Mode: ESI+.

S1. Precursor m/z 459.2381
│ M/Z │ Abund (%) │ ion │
│ 117.070 │ 8 │ C9H9+ │
│ 145.101 │ 4 │  │
│ 159.117 │ 25 │ C12H15+ │
│ 163.076 │ 18 │ C10H11O2+ │
│ 177.128 │ 100 │ C12H17O+ │
│ 178.131 │ 4 │  │
│ 191.107 │ 13 │ C12H15O2+ │
│ 205.123 │ 7 │ C13H17O2+ │
│ 219.102 │ 12 │ C13H15O3+ │
Annotation: Tentative composition C26H35O7+. RT 3.3 min.

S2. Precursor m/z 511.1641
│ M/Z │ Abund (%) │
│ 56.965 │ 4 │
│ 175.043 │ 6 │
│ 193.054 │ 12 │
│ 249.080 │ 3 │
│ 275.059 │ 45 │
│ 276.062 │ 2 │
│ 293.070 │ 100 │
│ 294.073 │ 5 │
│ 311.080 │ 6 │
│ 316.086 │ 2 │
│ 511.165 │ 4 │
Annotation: Tentative formulas, best first: C24H33O8P2+ (score 0.11, explains 95%). RT 3.3 min.

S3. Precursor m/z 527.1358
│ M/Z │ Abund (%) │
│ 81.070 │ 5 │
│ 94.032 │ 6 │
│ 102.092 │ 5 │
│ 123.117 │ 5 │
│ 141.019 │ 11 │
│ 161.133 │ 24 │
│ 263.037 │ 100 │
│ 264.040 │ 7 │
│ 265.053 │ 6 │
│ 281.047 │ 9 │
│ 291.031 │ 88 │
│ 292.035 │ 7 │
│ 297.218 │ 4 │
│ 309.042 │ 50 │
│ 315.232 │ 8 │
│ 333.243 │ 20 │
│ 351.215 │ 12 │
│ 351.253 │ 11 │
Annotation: Small ions: 161.133 C12H17+, 81.070 C6H9+. Tentative formulas, best first: C19H31N2O11S2+ (score 0.46, explains 83%). RT 3.3 min.

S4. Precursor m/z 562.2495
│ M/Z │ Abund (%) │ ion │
│ 69.034 │ 7 │ C4H5O+ │
│ 85.029 │ 25 │ C4H5O2+ │
│ 97.029 │ 9 │ C5H5O2+ │
│ 127.039 │ 20 │ C6H7O3+ │
│ 141.018 │ 21 │ C6H5O4+ │
│ 145.050 │ 18 │ C6H9O4+ │
│ 159.029 │ 3 │  │
│ 161.133 │ 100 │ C12H17+ │
│ 162.136 │ 4 │  │
│ 163.060 │ 3 │  │
│ 207.138 │ 8 │ C13H19O2+ │
│ 333.170 │ 2 │  │
│ 351.181 │ 12 │ C19H27O6+ │
│ 386.291 │ 3 │  │
Annotation: C25H40NO13+; most likely C25H36O13 as [M+NH4]+. No structure assigned. Likely class: Organooxygen compounds. This scan alone may not settle the call. RT 3.4 min.

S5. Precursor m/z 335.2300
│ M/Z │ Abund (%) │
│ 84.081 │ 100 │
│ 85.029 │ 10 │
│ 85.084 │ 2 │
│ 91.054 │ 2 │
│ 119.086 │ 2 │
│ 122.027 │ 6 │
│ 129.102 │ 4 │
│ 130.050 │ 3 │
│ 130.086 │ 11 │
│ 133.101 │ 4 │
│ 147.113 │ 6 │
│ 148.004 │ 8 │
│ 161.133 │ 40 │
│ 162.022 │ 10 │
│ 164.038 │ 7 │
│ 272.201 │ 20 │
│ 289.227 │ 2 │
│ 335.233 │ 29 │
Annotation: Small ions: 147.113 C6H15N2O2+, 85.029 C4H5O2+, 84.081 C5H10N+. Tentative formulas, best first: C14H31N4O5+ (score 0.20, explains 83%). RT 3.6 min.

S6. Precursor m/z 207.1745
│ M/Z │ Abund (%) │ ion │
│ 67.055 │ 17 │ C5H7+ │
│ 81.070 │ 28 │ C6H9+ │
│ 84.960 │ 97 │  │
│ 91.054 │ 19 │ C7H7+ │
│ 93.070 │ 18 │ C7H9+ │
│ 95.086 │ 40 │ C7H11+ │
│ 102.970 │ 22 │  │
│ 105.070 │ 19 │ C8H9+ │
│ 107.086 │ 28 │ C8H11+ │
│ 109.101 │ 25 │ C8H13+ (loss of C6H10O) │
│ 119.086 │ 30 │ C9H11+ (loss of C5H12O) │
│ 121.101 │ 19 │ C9H13+ (loss of C5H10O) │
│ 133.101 │ 38 │ C10H13+ (loss of C4H10O) │
│ 143.997 │ 40 │  │
│ 147.117 │ 22 │ C11H15+ (loss of C3H8O) │
│ 164.079 │ 19 │  │
│ 189.164 │ 86 │ C14H21+ (loss of H2O) │
│ 207.175 │ 100 │ precursor │
Annotation: Ion formula C14H23O+; adduct and structure open. RT 3.6 min.

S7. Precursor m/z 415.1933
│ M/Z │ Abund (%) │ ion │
│ 81.070 │ 6 │ C6H9+ │
│ 85.029 │ 3 │  │
│ 95.086 │ 5 │ C7H11+ │
│ 99.081 │ 3 │  │
│ 107.086 │ 4 │  │
│ 109.101 │ 3 │  │
│ 119.086 │ 5 │ C9H11+ │
│ 121.102 │ 3 │  │
│ 133.102 │ 3 │  │
│ 159.117 │ 12 │ C12H15+ │
│ 161.133 │ 8 │ C12H17+ │
│ 163.076 │ 3 │  │
│ 205.123 │ 11 │ C13H17O2+ │
│ 221.154 │ 4 │  │
│ 239.162 │ 100 │ C12H24NaO3+ │
│ 240.166 │ 5 │  │
│ 398.195 │ 4 │  │
│ 415.195 │ 16 │ precursor │
Annotation: Tentative composition C18H32NaO9+. RT 3.8 min.

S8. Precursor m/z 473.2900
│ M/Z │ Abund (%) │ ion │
│ 159.117 │ 100 │ C12H15+ │
│ 160.121 │ 4 │  │
│ 161.133 │ 23 │ C12H17+ │
│ 177.091 │ 10 │ C11H13O2+ │
│ 187.112 │ 2 │  │
│ 219.138 │ 39 │ C14H19O2+ │
│ 263.164 │ 4 │  │
│ 281.174 │ 2 │  │
Annotation: Tentative composition C28H41O6+. RT 3.9 min.

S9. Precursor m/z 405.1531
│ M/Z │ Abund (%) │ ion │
│ 81.070 │ 15 │ C6H9+ │
│ 95.086 │ 13 │ C7H11+ │
│ 119.010 │ 9 │ C5H4NaO2+ │
│ 122.027 │ 31 │  │
│ 123.081 │ 18 │ C8H11O+ │
│ 137.021 │ 7 │ C5H6NaO3+ │
│ 141.091 │ 14 │ C8H13O2+ │
│ 161.133 │ 19 │ C12H17+ │
│ 164.038 │ 20 │  │
│ 181.011 │ 13 │ C6H6NaO5+ │
│ 199.022 │ 13 │ C6H8NaO6+ │
│ 229.120 │ 100 │ C13H18NaO2+ │
│ 307.130 │ 17 │  │
│ 325.141 │ 27 │ C18H22NaO4+ (loss of CH4O4) │
│ 369.132 │ 8 │  │
│ 387.142 │ 48 │ C19H24NaO7+ (loss of H2O) │
│ 387.251 │ 8 │  │
│ 405.151 │ 43 │ precursor │
Annotation: Tentative composition C19H26NaO8+. RT 4.0 min.

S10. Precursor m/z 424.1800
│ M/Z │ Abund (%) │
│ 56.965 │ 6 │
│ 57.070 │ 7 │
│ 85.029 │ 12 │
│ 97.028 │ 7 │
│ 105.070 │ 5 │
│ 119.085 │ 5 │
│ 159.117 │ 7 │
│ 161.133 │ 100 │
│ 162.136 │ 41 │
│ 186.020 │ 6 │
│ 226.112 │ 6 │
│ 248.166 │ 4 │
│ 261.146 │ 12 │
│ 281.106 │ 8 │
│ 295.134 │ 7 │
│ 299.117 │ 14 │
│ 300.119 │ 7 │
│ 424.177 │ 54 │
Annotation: Small ions: 161.133 C12H17+, 159.117 C12H15+, 119.085 C9H11+, 85.029 C4H5O2+, 57.070 C4H9+. RT 4.0 min.

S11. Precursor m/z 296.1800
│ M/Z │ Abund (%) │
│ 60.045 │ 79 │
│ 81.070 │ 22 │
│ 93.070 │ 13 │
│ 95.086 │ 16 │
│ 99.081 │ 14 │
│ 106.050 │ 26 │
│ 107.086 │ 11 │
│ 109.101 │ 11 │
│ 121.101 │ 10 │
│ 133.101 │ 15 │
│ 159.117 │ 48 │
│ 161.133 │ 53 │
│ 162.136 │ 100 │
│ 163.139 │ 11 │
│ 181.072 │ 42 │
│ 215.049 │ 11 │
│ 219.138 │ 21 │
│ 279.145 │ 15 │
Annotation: Small ions: 161.133 C12H17+, 159.117 C12H15+, 133.101 C10H13+, 121.101 C9H13+, 109.101 C8H13+, 107.086 C8H11+, 106.050 C3H8NO3+, 95.086 C7H11+, 93.070 C7H9+, 81.070 C6H9+, 60.045 C2H6NO+. RT 4.0 min.

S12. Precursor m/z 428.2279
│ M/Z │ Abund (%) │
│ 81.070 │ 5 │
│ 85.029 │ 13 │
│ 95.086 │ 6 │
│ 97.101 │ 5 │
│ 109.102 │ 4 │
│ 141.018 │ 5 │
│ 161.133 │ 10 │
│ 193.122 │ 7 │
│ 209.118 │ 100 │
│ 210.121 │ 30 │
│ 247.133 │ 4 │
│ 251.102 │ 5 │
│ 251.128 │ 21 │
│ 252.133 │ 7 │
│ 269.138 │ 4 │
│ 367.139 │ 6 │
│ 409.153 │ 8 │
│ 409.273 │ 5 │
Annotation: Small ions: 161.133 C12H17+, 97.101 C7H13+, 95.086 C7H11+, 85.029 C4H5O2+, 81.070 C6H9+. RT 4.0 min.

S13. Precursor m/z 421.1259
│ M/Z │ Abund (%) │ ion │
│ 81.070 │ 6 │ C6H9+ │
│ 95.086 │ 6 │ C7H11+ │
│ 105.070 │ 4 │ C8H9+ │
│ 107.086 │ 6 │ C8H11+ │
│ 109.101 │ 5 │ C8H13+ │
│ 131.085 │ 4 │ C10H11+ │
│ 135.117 │ 4 │ C10H15+ │
│ 161.133 │ 6 │ C12H17+ │
│ 214.996 │ 22 │ C6H8KO6+ │
│ 245.094 │ 100 │ C13H18KO2+ │
│ 245.116 │ 61 │  │
│ 281.105 │ 5 │  │
│ 299.116 │ 17 │  │
│ 305.105 │ 11 │  │
│ 323.117 │ 5 │  │
│ 333.101 │ 14 │  │
│ 361.097 │ 6 │  │
│ 421.126 │ 100 │ precursor │
Annotation: [M+K]+ of C19H26O8; a weak lead is CC(C)Cc1ccc(C(C)C(=O)OC2OC(C(=O)O)C(O)C(O)C2O)cc1 or something close to it. This ion alone may not settle the call. RT 4.0 min.

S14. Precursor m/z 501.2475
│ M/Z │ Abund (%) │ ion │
│ 145.101 │ 16 │ C11H13+ │
│ 173.096 │ 37 │ C12H13O+ │
│ 177.091 │ 17 │ C11H13O2+ │
│ 191.107 │ 10 │ C12H15O2+ │
│ 205.123 │ 28 │ C13H17O2+ │
│ 233.118 │ 100 │ C14H17O3+ │
│ 234.121 │ 5 │  │
│ 251.128 │ 2 │  │
│ 447.348 │ 2 │  │
Annotation: Tentative composition C28H37O8+. RT 4.0 min.

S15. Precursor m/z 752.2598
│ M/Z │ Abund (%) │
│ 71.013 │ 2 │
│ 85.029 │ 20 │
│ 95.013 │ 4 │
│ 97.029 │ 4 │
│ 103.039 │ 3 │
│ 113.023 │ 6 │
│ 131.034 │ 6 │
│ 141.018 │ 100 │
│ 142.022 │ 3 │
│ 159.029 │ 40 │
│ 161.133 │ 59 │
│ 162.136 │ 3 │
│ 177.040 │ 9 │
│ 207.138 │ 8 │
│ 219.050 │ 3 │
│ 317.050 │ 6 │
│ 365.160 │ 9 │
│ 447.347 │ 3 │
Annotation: Small ions: 161.133 C12H17+, 113.023 C5H5O3+, 85.029 C4H5O2+. RT 4.0 min.

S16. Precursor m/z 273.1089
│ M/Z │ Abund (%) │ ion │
│ 56.965 │ 12 │  │
│ 57.070 │ 32 │ C4H9+ │
│ 97.029 │ 12 │ C5H5O2+ │
│ 98.975 │ 22 │  │
│ 116.986 │ 15 │  │
│ 145.101 │ 12 │ C11H13+ │
│ 161.133 │ 92 │ C12H17+ │
│ 162.136 │ 12 │  │
│ 173.096 │ 48 │ C12H13O+ │
│ 177.091 │ 12 │ C11H13O2+ (loss of C3H5NaO2) │
│ 180.062 │ 13 │  │
│ 190.986 │ 20 │  │
│ 211.062 │ 17 │  │
│ 220.068 │ 35 │  │
│ 229.073 │ 23 │  │
│ 233.117 │ 59 │ C14H17O3+ (loss of HNaO) │
│ 243.054 │ 11 │  │
│ 273.110 │ 100 │ precursor │
Annotation: C14H18NaO4+; most likely C14H18O4 as [M+Na]+. No structure assigned. This ion alone may not settle the call. RT 4.0 min.

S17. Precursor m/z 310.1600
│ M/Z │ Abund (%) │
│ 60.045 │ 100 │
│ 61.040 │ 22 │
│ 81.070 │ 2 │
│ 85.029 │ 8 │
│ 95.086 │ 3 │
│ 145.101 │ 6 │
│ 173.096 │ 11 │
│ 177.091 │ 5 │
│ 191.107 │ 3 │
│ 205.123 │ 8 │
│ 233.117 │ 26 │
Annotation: Small ions: 145.101 C11H13+, 85.029 C4H5O2+, 60.045 C2H6NO+. RT 4.0 min.

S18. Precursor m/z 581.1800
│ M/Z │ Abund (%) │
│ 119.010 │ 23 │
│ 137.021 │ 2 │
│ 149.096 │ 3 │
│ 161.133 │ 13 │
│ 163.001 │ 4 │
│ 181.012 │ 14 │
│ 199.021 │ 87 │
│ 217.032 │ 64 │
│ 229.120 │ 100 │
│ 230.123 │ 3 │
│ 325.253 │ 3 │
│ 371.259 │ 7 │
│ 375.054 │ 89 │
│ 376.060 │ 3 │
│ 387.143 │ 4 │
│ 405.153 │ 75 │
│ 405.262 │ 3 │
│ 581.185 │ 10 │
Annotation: Small ions: 161.133 C12H17+. Tentative formulas, best first: C20H34N2NaO16+ (score 0.26, explains 90%). RT 4.0 min.

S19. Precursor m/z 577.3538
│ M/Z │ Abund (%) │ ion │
│ 109.101 │ 1 │  │
│ 161.133 │ 2 │  │
│ 185.042 │ 8 │ C6H10NaO5+ │
│ 353.201 │ 1 │  │
│ 415.283 │ 5 │  │
│ 505.335 │ 63 │  │
│ 506.342 │ 5 │  │
│ 577.355 │ 100 │ precursor │
Annotation: C27H54NaO11+; most likely C27H54O11 as [M+Na]+. No structure assigned. This ion alone may not settle the call. RT 4.2 min.

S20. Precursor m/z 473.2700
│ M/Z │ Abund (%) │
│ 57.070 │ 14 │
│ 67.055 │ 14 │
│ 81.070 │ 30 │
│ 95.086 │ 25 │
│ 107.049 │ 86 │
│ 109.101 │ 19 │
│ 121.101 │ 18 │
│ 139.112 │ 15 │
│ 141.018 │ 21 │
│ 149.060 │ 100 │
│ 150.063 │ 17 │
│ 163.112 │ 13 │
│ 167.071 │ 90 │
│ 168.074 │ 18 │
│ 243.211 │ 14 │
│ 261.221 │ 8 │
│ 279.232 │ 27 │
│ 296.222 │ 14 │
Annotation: Small ions: 121.101 C9H13+, 109.101 C8H13+, 95.086 C7H11+, 81.070 C6H9+, 67.055 C5H7+, 57.070 C4H9+. RT 4.3 min.

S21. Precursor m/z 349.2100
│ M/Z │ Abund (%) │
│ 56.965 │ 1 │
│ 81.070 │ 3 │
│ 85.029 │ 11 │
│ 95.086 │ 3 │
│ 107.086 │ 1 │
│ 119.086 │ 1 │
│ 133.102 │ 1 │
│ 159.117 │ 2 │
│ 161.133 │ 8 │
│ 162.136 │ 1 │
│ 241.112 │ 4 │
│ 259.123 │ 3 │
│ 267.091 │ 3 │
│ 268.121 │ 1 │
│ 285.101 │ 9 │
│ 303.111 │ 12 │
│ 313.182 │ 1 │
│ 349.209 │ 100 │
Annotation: Small ions: 161.133 C12H17+, 133.102 C10H13+, 119.086 C9H11+, 107.086 C8H11+, 95.086 C7H11+, 85.029 C4H5O2+, 81.070 C6H9+. RT 4.3 min.

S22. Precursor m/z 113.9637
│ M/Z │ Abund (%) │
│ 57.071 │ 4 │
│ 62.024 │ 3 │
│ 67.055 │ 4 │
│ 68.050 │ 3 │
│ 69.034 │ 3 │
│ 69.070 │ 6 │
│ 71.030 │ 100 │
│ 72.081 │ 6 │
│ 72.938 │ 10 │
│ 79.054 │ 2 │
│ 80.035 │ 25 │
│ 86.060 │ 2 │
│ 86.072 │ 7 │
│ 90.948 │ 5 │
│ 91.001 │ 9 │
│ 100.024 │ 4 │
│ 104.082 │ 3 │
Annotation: Unassigned. RT 4.3 min.

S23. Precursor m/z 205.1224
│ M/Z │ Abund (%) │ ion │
│ 91.054 │ 7 │ C7H7+ │
│ 105.070 │ 5 │ C8H9+ │
│ 107.049 │ 33 │ C7H7O+ (loss of C6H10O) │
│ 113.964 │ 3 │  │
│ 117.070 │ 23 │ C9H9+ (loss of C4H8O2) │
│ 119.086 │ 13 │ C9H11+ (loss of C4H6O2) │
│ 126.055 │ 3 │  │
│ 131.049 │ 19 │ C9H7O+ (loss of C4H10O) │
│ 131.086 │ 6 │ C10H11+ (loss of C3H6O2) │
│ 138.055 │ 3 │  │
│ 145.101 │ 10 │ C11H13+ (loss of C2H4O2) │
│ 159.117 │ 67 │ C12H15+ (loss of CH2O2) │
│ 160.121 │ 3 │  │
│ 161.133 │ 6 │ C12H17+ (loss of CO2) │
│ 163.076 │ 100 │ C10H11O2+ (loss of C3H6) │
│ 164.069 │ 11 │  │
│ 177.091 │ 14 │ C11H13O2+ (loss of C2H4) │
│ 205.123 │ 13 │ precursor │
Annotation: Ion formula C13H17O2+; adduct and structure open. RT 4.4 min.
Structure candidates, most likely first: 28% 2-Hydroxyibuprofen, CC(C(=O)O)c1ccc(CC(C)(C)O)cc1 as [M+H-H2O]+; 5% 3-Isovalidene-3alpha,4-dihydrophthalide, CC(C)CC=C1OC(=O)C2=CC=CCC12 as [M+H]+; 67% not listed

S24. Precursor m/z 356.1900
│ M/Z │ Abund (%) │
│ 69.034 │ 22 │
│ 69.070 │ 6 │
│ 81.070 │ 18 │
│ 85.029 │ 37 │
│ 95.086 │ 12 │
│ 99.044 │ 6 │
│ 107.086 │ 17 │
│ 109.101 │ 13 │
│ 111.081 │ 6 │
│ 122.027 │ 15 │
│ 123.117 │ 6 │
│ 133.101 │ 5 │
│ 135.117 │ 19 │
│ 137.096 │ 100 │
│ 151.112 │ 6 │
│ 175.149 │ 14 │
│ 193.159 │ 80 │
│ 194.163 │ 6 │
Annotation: Tentative formulas, best first: C18H30NO4S+ (score 0.71, explains 94%); C14H30NO9+ (score 0.13, explains 89%). If right, neutral C18H29NO4S, [M+H]+. Assuming C18H30NO4S+: assigned ions: 193.159 C13H21O+, 175.149 C13H19+, 151.112 C10H15O+, 137.096 C9H13O+, 135.117 C10H15+, 133.101 C10H13+, 123.117 C9H15+, 122.027 C3H8NO2S+, 111.081 C7H11O+, 109.101 C8H13+, 107.086 C8H11+, 99.044 C5H7O2+, 95.086 C7H11+, 85.029 C4H5O2+, 81.070 C6H9+, 69.070 C5H9+, 69.034 C4H5O+. RT 4.5 min.

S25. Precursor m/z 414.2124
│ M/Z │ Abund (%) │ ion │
│ 85.029 │ 47 │ C4H5O2+ │
│ 87.044 │ 6 │ C4H7O2+ │
│ 95.013 │ 4 │  │
│ 99.044 │ 3 │  │
│ 111.044 │ 4 │ C6H7O2+ │
│ 113.023 │ 52 │ C5H5O3+ │
│ 117.055 │ 11 │ C5H9O3+ │
│ 127.039 │ 6 │ C6H7O3+ │
│ 131.034 │ 55 │ C5H7O4+ │
│ 145.050 │ 12 │ C6H9O4+ │
│ 155.034 │ 100 │ C7H7O4+ │
│ 156.038 │ 3 │  │
│ 159.029 │ 8 │ C6H7O5+ │
│ 161.133 │ 12 │ C12H17+ │
│ 172.061 │ 8 │ C7H10NO4+ │
│ 173.045 │ 99 │ C7H9O5+ │
│ 174.048 │ 3 │  │
│ 191.055 │ 10 │ C7H11O6+ │
Annotation: Tentative composition C20H32NO8+. RT 4.5 min.

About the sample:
Organism: Homo sapiens
Instrument: Q Exactive
Run details: clinical group: healthy; method: C18 positive ESI, Q Exactive; extract: methanol; material: urine
Study: Amerindians UrbanizationGradient
Accession: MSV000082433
